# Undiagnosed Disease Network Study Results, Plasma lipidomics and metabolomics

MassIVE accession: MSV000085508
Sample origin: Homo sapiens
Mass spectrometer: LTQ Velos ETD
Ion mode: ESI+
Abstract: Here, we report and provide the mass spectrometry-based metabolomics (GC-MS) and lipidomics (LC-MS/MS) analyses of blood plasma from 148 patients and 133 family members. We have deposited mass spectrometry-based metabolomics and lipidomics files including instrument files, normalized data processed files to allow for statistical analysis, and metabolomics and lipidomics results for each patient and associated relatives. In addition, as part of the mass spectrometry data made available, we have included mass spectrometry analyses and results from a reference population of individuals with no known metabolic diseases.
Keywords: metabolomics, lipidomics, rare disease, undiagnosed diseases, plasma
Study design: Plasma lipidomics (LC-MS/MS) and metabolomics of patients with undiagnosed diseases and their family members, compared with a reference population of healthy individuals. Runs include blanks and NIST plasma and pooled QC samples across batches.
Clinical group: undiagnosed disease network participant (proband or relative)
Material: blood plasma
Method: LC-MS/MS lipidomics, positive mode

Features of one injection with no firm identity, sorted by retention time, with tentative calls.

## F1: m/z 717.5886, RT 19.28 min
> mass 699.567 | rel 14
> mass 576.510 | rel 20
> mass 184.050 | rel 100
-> Best ion formula, uncertain: C40H82N2O6P+. A better scan would help confirm this.

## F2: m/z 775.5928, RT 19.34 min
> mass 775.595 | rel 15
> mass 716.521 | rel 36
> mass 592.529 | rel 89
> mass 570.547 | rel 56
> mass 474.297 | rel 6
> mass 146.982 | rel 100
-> Best ion formula, uncertain: C42H84N2O8P+. A better scan would help confirm this.
Annotated peaks: 775.595: precursor; 716.521: C39H75NO8P+ loss of C3H9N; 592.529: C37H70NO4+; 474.297: C24H45NO6P+

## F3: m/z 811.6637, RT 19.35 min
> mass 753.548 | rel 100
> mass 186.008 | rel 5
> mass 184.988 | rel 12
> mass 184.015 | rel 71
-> Best ion formula, uncertain: C47H92N2O6P+. A better scan would help confirm this. Some main peaks are unassigned, so the spectrum may be mixed.

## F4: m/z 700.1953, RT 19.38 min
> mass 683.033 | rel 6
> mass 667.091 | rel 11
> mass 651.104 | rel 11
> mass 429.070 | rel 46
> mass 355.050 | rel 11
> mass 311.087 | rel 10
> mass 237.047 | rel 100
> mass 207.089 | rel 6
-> Likely siloxane background ion. A better scan would help confirm this.

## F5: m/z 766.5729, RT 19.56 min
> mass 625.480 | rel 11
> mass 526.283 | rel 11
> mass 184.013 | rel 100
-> Best ion formula, uncertain: C44H81NO7P+. Likely class: Glycerophospholipids. A better scan would help confirm this.
Annotated peaks: 625.480: C36H68NO5P+•

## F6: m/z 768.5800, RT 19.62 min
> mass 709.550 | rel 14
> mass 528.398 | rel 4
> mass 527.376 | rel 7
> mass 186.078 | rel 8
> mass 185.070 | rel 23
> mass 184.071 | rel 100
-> Best ion formula, uncertain: C44H81NO7P+. The selected precursor is its M+2 isotope peak.

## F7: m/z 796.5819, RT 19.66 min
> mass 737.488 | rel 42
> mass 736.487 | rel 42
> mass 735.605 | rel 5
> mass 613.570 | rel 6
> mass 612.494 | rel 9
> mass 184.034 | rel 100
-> The ion is C45H83NO8P+. A better scan would help confirm this.

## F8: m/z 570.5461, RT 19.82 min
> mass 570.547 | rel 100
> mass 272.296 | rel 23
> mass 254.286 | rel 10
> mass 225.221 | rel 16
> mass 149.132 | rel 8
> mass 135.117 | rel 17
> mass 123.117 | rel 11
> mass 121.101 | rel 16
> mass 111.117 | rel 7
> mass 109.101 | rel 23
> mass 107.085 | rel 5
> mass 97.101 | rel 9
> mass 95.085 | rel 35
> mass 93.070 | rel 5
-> Small ions: 149.132 C11H17+, 135.117 C10H15+, 123.117 C9H15+, 121.101 C9H13+, 111.117 C8H15+, 109.101 C8H13+, 107.085 C8H11+, 97.101 C7H13+, 95.085 C7H11+, 93.070 C7H9+.

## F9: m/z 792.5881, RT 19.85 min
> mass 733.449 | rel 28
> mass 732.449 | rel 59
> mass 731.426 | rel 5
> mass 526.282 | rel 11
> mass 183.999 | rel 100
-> Best ion formula, uncertain: C46H83NO7P+. A better scan would help confirm this.

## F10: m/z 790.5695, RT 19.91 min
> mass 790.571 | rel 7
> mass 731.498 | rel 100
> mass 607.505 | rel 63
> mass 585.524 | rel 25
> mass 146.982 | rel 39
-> Ion C44H82NNaO7P+, likely [M+Na]+ of C44H82NO7P; structure open.
Annotated peaks: 790.571: precursor; 731.498: C41H73NaO7P+ loss of C3H9N; 585.524: C39H69O3+; 146.982: C2H5NaO4P+

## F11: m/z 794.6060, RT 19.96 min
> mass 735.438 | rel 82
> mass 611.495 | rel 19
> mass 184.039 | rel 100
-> Best ion formula, uncertain: C46H85NO7P+. A better scan would help confirm this.

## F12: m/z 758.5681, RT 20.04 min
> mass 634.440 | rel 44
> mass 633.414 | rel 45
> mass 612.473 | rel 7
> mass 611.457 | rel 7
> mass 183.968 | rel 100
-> Best ion formula, uncertain: C42H81NO8P+. A better scan would help confirm this. Some main peaks are unassigned, so the spectrum may be mixed.

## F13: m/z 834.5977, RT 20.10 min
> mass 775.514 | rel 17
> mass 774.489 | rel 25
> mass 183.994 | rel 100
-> Best ion formula, uncertain: C48H85NO8P+. A better scan would help confirm this.

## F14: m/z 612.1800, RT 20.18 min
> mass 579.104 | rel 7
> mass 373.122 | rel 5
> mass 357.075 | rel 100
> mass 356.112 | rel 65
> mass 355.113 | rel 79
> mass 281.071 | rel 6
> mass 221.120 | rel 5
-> Candidate ion formulas, none certain: C29H30N3O12+ (84% of fragment height).

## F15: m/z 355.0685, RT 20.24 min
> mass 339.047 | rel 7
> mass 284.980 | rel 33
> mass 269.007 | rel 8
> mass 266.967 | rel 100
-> Likely inorganic or metal-containing ion.

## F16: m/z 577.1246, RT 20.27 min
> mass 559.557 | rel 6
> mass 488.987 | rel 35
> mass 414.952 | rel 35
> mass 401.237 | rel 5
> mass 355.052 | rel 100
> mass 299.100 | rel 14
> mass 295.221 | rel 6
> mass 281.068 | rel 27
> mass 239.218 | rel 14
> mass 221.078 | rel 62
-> Likely siloxane background ion. A better scan would help confirm this.

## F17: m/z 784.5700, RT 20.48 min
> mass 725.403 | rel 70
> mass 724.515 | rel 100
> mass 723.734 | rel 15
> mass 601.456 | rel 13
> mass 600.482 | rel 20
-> Best ion formula, uncertain: C42H82NNaO8P+. The selected precursor is its M+2 isotope peak.

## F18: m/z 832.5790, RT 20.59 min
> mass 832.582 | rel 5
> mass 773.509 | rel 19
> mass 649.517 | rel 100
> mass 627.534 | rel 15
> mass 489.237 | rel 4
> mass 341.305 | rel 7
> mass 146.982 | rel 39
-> A weak lead: PC 38:4, C46H84NO8P, [M+Na]+.
Annotated peaks: 832.582: precursor; 773.509: C43H75NaO8P+ loss of C3H9N; 627.534: C41H71O4+; 489.237: C25H39NaO6P+; 341.305: C21H41O3+; 146.982: C2H5NaO4P+

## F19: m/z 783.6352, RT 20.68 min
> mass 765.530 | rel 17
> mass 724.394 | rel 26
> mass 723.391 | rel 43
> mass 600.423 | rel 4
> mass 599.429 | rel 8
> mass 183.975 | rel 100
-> Best ion formula, uncertain: C45H88N2O6P+. A better scan would help confirm this.

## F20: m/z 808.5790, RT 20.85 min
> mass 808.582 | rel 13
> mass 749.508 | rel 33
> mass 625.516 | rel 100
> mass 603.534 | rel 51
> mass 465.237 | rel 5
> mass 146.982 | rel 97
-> Best ion formula, uncertain: C44H84NNaO8P+. Likely class: Glycerophospholipids.
Annotated peaks: 808.582: precursor; 749.508: C41H75NaO8P+ loss of C3H9N; 603.534: C39H71O4+; 465.237: C23H39NaO6P+; 146.982: C2H5NaO4P+

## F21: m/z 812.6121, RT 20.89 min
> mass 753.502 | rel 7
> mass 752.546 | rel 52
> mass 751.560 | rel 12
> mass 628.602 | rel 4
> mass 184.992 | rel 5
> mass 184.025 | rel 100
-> Ion C46H87NO8P+, likely [M+H]+ of C46H86NO8P; structure open. Likely class: Glycerophospholipids. A better scan would help confirm this.
Annotated peaks: 628.602: C42H78NO2+; 184.025: C7H6NO5+

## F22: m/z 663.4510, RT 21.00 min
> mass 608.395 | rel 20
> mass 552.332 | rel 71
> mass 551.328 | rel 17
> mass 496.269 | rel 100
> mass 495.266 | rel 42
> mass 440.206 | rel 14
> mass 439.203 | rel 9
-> [M+H]+ of C42H63O4P, probably Tris(2,4-di-tert-butylphenyl)phosphate, CC(C)(C)c1ccc(OP(=O)(Oc2ccc(C(C)(C)C)cc2C(C)(C)C)Oc2ccc(C(C)(C)C)cc2C(C)(C)C)c(C(C)(C)C)c1.

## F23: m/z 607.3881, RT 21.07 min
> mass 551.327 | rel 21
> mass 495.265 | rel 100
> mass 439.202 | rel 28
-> Ion C38H56O4P+, likely [M+H]+ of C38H55O4P; structure open. Likely class: Organic phosphoric acids and derivatives.
Chance of each structure for C38H55O4P [M+H]+: CC(C)(C)c1ccc(OP(=O)(Oc2ccc(C(C)(C)C)cc2C(C)(C)C)Oc2ccc(C(C)(C)C)cc2C(C)(C)C)cc1 (in silico) 0.16; (2-tert-butylphenyl) bis(2,4-ditert-butylphenyl) phosphate, CC(C)(C)c1ccc(OP(=O)(Oc2ccccc2C(C)(C)C)Oc2ccc(C(C)(C)C)cc2C(C)(C)C)c(C(C)(C)C)c1 0.04; none of these 0.80
Annotated peaks: 551.327: C34H48O4P+ loss of C4H8; 495.265: C30H40O4P+; 439.202: C26H32O4P+

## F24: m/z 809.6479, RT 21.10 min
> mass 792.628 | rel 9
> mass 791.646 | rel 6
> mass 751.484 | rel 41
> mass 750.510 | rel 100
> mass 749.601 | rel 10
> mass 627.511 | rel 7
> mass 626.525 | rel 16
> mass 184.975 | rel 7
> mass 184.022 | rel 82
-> Best ion formula, uncertain: C47H90N2O6P+. A better scan would help confirm this. Some main peaks are unassigned, so the spectrum may be mixed.

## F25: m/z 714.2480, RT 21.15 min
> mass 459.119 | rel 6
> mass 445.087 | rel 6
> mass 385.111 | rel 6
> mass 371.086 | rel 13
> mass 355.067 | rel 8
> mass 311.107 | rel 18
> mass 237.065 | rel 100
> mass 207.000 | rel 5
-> Candidate ion formulas, none certain: C34H40N3O14+ (84% of fragment height).

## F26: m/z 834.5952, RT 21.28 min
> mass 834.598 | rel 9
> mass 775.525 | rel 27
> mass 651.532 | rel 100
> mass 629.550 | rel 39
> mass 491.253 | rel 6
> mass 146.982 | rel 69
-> Best ion formula, uncertain: C46H86NNaO8P+. Likely class: Glycerophospholipids.
Annotated peaks: 834.598: precursor; 775.525: C43H77NaO8P+ loss of C3H9N; 629.550: C41H73O4+; 491.253: C25H41NaO6P+; 146.982: C2H5NaO4P+

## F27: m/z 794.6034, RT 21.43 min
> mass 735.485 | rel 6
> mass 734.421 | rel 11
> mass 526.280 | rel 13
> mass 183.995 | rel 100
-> Ion C46H85NO7P+, likely [M+H-H2O]+ of C46H86NO8P; structure open.

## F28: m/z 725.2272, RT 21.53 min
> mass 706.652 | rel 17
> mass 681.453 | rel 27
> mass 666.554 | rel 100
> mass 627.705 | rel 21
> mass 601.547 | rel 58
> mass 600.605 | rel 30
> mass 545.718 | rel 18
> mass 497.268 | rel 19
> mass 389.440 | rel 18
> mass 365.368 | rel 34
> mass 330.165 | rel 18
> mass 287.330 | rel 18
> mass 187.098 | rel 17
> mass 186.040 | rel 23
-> Best ion formula, uncertain: C33H41O18+. A better scan would help confirm this. Some main peaks are unassigned, so the spectrum may be mixed.

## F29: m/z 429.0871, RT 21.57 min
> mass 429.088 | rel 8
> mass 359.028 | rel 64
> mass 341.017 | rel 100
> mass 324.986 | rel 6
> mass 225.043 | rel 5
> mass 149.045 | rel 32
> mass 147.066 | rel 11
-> Likely siloxane background ion.
